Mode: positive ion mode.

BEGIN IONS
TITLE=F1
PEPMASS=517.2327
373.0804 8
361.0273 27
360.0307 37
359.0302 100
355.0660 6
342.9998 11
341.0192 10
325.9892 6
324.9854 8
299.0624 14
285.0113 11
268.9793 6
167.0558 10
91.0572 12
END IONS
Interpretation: Likely siloxane background ion. Retention 8.7 min.

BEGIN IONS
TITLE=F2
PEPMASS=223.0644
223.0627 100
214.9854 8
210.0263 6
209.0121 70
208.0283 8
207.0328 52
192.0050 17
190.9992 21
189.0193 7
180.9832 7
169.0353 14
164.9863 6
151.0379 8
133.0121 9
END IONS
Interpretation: Likely metal adduct ion. Retention 8.8 min.

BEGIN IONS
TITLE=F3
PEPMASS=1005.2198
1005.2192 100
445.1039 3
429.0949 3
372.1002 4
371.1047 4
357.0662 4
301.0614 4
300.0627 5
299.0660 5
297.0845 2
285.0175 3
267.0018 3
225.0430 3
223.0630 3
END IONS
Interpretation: Likely siloxane background ion. A better scan would help confirm this. Retention 8.9 min.

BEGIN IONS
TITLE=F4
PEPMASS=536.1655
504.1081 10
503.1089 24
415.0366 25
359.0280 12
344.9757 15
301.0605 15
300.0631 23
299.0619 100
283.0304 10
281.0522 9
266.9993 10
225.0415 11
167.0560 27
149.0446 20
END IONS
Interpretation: Likely siloxane background ion. Retention 8.9 min.

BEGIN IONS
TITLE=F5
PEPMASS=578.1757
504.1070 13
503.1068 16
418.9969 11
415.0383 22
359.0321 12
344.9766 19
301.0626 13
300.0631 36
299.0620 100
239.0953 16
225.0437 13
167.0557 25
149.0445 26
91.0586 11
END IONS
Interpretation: Likely siloxane background ion. Retention 9.0 min.

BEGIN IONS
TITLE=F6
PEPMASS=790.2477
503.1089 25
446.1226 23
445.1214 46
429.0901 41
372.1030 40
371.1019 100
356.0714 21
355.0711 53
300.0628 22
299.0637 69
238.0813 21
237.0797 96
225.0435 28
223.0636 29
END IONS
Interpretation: Likely siloxane background ion. Retention 9.2 min.

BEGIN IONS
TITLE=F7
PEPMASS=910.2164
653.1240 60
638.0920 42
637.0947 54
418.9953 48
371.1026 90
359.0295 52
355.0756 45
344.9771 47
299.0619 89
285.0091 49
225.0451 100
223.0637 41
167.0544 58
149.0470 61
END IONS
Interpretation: Likely siloxane background ion. A better scan would help confirm this. Retention 9.2 min.

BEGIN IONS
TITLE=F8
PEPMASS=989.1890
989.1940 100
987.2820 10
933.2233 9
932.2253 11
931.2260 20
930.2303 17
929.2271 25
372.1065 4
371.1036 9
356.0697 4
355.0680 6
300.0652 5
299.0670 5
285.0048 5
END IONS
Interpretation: No confident match or formula. Retention 9.3 min.

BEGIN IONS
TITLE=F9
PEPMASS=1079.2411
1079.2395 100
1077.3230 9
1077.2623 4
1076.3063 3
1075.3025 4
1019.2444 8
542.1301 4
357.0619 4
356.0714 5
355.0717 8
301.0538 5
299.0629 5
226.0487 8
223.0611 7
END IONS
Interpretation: Likely siloxane background ion. A better scan would help confirm this. Retention 9.4 min.

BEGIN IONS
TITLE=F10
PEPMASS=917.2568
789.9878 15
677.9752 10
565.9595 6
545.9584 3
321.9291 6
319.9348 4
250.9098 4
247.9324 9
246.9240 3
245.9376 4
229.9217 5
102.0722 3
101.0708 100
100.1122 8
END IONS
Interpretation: By mass alone: 101.0708 C4H9N2O+, 100.1122 C6H14N+. Retention 9.5 min.

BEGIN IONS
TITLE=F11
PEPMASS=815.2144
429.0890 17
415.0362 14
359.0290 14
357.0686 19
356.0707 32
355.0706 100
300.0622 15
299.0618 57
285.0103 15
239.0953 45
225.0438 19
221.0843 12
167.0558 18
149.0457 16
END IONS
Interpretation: Likely siloxane background ion. Retention 9.6 min.

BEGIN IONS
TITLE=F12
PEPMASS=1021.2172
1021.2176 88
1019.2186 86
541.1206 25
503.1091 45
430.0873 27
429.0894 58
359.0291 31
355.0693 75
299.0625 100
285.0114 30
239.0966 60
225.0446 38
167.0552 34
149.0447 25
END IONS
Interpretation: Likely siloxane background ion. Retention 9.7 min.

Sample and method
MS platform: maXis
Run details: run type: blank; method: C18 reverse phase, positive ESI, maXis Impact HD
Data set: HMP cultures full set
Keywords: bacteria, cultures, gut
